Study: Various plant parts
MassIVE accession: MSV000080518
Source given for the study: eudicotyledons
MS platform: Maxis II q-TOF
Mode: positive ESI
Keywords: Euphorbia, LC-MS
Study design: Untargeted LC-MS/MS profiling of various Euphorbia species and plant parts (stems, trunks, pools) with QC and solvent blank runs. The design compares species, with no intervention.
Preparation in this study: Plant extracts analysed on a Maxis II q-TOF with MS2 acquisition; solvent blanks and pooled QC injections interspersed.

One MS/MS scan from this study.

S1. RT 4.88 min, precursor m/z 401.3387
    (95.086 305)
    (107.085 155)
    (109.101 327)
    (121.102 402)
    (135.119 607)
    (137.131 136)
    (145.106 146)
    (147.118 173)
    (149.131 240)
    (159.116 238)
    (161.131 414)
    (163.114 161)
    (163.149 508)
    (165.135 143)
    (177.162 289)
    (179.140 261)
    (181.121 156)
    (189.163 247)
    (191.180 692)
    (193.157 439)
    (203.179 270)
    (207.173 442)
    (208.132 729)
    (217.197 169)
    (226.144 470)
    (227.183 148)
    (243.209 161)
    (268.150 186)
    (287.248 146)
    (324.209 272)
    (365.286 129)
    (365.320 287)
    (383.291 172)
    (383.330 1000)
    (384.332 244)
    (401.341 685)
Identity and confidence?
Mass differences fit H2O to 383.330. By mass alone: 109.101 C8H13+, 107.085 C8H11+, 95.086 C7H11+.
